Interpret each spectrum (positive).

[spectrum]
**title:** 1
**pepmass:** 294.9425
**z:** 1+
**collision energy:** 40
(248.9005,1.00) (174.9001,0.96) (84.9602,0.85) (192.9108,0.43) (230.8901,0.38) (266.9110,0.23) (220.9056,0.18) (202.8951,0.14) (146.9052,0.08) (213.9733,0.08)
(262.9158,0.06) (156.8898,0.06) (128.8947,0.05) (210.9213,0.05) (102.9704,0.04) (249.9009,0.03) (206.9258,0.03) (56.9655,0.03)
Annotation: Reads as inorganic or metal-containing ion. RT 11.8 min.

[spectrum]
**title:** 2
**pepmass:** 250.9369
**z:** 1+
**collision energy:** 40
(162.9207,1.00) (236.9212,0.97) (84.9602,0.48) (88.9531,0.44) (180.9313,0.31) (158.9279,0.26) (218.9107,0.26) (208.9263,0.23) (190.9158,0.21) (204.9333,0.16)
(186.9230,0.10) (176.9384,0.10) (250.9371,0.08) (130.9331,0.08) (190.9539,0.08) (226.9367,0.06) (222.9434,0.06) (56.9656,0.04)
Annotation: Reads as inorganic or metal-containing ion. RT 11.8 min.

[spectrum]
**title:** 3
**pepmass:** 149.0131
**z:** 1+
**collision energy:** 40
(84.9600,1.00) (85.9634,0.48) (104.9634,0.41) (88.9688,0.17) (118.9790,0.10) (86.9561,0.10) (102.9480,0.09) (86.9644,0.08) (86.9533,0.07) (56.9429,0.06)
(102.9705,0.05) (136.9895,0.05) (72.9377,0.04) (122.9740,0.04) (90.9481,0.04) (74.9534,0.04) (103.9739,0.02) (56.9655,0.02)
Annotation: Reads as inorganic or metal-containing ion. RT 11.8 min.

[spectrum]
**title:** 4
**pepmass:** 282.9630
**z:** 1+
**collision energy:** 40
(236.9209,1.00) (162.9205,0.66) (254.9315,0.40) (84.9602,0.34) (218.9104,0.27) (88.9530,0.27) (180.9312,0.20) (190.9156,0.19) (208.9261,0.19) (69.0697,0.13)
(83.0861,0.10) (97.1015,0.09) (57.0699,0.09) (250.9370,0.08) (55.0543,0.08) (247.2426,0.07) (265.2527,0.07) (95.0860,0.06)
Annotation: Neutral losses: C2H4 to 254.9315, C2H6O to 236.9209. Small ions: 69.0697 C5H9+, 57.0699 C4H9+, 55.0543 C4H7+. No formula scored well. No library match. The spectrum may be mixed. RT 11.8 min.

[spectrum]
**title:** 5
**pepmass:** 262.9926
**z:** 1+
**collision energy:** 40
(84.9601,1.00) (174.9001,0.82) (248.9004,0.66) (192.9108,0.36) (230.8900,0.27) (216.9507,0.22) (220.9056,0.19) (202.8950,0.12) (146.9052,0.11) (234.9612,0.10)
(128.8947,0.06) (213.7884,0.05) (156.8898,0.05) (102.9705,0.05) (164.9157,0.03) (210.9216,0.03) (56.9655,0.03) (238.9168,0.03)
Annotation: Reads as inorganic or metal-containing ion. The spectrum may be mixed. RT 11.8 min.

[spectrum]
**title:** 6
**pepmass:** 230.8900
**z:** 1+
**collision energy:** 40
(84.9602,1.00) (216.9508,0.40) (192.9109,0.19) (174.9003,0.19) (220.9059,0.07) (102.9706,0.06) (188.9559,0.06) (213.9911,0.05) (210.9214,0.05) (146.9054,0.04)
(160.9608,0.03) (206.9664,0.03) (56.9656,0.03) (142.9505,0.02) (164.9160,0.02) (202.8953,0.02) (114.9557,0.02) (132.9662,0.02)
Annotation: Reads as inorganic or metal-containing ion. The spectrum may be mixed. RT 11.8 min.

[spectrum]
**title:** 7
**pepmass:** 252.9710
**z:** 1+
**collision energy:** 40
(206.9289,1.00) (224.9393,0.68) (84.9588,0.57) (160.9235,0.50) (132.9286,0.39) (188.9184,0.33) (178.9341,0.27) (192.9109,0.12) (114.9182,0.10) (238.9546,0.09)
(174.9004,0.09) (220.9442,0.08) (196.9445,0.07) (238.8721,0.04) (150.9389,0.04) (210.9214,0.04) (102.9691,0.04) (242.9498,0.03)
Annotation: Reads as inorganic or metal-containing ion. RT 11.8 min.

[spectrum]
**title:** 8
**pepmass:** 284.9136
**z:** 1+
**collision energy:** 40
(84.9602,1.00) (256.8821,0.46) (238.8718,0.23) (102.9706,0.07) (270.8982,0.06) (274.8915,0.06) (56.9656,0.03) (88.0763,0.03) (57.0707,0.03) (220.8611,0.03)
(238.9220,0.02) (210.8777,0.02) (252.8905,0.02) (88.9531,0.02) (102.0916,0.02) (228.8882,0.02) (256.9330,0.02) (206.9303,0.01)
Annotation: Reads as inorganic or metal-containing ion. RT 11.8 min.

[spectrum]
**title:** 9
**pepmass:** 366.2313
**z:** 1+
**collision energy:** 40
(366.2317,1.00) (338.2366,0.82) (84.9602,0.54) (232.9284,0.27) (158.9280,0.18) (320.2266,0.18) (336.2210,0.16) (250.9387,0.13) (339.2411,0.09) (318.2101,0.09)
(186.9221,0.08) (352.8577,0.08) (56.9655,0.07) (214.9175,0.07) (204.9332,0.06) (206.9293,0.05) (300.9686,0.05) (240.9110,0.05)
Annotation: Neutral losses: CO to 338.2366, CH2O to 336.2210, CH2O2 to 320.2266. No formula scored well. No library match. RT 11.8 min.

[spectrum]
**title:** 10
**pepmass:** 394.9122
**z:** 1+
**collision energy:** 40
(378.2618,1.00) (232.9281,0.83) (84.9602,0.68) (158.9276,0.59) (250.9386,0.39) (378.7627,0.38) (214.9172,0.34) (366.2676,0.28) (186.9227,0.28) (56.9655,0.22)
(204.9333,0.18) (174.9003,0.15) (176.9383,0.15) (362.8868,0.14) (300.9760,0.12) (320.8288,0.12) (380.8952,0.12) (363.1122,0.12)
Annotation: Reads as inorganic or metal-containing ion. A better scan would help confirm this. RT 11.8 min.

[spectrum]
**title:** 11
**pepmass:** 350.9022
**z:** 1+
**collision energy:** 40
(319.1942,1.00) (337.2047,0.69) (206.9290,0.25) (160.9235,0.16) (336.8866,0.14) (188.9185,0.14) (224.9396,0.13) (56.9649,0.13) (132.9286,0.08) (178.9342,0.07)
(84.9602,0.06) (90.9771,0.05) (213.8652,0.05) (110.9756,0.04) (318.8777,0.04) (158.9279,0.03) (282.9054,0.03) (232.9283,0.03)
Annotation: Reads as inorganic or metal-containing ion. The spectrum may be mixed. RT 11.8 min.

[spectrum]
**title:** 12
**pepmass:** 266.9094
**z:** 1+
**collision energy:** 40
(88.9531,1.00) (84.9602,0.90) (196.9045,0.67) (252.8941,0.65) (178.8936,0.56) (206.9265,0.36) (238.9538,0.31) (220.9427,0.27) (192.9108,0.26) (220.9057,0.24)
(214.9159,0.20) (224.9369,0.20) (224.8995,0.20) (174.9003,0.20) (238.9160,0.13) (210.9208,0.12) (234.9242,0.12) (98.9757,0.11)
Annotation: Reads as inorganic or metal-containing ion. The spectrum may be mixed. RT 11.8 min.

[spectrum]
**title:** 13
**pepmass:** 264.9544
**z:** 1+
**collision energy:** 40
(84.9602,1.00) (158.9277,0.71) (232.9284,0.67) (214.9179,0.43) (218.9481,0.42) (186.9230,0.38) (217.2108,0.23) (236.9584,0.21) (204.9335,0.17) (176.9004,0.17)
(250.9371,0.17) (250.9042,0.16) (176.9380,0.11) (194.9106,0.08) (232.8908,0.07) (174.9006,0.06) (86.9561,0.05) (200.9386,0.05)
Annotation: Reads as inorganic or metal-containing ion. RT 11.8 min.

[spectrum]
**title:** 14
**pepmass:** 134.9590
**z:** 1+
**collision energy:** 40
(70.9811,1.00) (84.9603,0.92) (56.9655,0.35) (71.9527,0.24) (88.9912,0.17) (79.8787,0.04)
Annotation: Reads as inorganic or metal-containing ion. A better scan would help confirm this. The spectrum may be mixed. RT 11.8 min.

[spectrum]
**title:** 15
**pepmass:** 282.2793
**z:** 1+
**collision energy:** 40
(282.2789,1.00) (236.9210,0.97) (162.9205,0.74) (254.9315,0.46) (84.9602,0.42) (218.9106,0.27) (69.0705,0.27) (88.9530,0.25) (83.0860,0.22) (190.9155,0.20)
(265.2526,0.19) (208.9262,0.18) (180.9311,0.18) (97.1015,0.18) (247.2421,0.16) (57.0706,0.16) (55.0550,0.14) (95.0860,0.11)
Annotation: Tentative composition C18H36NO+. Much of the strong signal is not assigned to this ion. The spectrum may be mixed. RT 11.8 min.

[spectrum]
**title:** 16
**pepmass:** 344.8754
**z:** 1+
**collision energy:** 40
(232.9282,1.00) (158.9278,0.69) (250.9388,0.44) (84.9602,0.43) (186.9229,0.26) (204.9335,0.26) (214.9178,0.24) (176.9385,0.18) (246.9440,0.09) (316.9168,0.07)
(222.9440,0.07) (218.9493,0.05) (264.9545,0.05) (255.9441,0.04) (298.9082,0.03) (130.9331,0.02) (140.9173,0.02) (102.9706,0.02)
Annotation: Reads as inorganic or metal-containing ion. RT 11.8 min.

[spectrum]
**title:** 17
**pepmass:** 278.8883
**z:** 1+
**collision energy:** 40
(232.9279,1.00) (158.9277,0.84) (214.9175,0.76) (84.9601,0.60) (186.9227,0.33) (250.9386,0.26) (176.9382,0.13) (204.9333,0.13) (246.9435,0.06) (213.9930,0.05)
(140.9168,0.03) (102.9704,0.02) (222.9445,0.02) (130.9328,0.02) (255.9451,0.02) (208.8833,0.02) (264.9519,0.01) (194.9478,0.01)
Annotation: Reads as inorganic or metal-containing ion. The spectrum may be mixed. RT 11.8 min.

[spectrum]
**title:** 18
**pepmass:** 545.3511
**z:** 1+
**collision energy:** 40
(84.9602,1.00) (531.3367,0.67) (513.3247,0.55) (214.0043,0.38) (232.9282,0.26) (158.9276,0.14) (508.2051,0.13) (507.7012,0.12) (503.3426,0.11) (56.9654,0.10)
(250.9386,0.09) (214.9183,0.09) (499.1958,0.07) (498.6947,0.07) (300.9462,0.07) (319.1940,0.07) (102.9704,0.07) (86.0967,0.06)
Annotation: Neutral losses: CH4O to 513.3247. Small ions: 86.0967 C5H12N+. No formula scored well. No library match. The spectrum may be mixed. RT 11.8 min.

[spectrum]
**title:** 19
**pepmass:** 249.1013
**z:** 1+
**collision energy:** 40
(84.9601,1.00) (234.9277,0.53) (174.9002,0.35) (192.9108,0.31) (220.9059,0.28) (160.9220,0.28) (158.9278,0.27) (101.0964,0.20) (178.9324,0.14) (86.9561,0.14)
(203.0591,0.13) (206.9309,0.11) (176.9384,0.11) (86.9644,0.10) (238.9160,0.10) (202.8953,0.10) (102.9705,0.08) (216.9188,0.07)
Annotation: Reads as inorganic or metal-containing ion. The spectrum may be mixed. RT 11.8 min.

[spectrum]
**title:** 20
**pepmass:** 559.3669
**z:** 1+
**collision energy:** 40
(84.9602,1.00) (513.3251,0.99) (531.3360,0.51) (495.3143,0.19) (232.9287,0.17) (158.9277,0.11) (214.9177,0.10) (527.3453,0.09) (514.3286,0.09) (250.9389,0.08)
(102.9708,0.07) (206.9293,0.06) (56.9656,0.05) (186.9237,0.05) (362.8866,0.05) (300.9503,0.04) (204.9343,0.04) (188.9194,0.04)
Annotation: Neutral losses: C2H4 to 531.3360, C2H6O to 513.3251. No formula scored well. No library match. RT 11.8 min.

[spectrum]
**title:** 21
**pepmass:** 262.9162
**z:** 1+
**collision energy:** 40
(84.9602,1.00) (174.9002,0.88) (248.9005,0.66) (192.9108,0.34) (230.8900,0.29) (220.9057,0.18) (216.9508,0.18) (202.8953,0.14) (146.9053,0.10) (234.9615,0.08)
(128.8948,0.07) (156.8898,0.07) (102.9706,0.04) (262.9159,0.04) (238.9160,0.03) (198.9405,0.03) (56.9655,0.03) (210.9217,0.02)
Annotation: Reads as inorganic or metal-containing ion. RT 11.8 min.

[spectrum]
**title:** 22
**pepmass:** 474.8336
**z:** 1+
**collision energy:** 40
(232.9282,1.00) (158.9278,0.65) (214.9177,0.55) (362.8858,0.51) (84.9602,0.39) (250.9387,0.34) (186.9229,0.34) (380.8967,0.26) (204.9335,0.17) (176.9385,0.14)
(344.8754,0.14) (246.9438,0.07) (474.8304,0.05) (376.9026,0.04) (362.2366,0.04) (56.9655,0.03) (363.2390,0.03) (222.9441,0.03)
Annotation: Reads as inorganic or metal-containing ion. RT 11.8 min.

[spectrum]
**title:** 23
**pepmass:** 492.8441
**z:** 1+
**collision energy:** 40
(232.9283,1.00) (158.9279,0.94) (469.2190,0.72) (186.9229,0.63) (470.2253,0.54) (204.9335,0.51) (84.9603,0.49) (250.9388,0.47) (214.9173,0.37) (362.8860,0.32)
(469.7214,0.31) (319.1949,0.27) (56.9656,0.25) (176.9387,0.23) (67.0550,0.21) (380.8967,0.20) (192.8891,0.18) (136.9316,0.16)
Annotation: Reads as inorganic or metal-containing ion. The spectrum may be mixed. RT 11.7 min.

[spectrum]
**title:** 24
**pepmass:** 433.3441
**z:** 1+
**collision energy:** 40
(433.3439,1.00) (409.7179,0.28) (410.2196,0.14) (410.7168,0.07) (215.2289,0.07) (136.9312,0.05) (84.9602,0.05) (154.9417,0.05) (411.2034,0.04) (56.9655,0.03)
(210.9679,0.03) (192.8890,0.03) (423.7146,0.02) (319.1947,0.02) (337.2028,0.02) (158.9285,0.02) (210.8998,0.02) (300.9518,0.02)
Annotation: Tentative composition C29H46NaO+. This ion alone may not settle the call. RT 11.8 min.

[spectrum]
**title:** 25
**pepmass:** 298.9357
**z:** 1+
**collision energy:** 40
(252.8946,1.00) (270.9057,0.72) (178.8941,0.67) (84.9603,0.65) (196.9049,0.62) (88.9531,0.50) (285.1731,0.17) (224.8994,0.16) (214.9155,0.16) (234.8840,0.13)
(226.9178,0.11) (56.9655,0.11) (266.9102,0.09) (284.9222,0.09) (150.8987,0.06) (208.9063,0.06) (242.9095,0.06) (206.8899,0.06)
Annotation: Reads as inorganic or metal-containing ion. RT 11.8 min.

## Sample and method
Sample origin: Triticum aestivum
Instrument: Thermo Q Exactive HF-X Orbitrap
Method: positive polarity, C18
Strain: Zhengmai 7698
Material: grain
Extract: 80% methanol
Sample: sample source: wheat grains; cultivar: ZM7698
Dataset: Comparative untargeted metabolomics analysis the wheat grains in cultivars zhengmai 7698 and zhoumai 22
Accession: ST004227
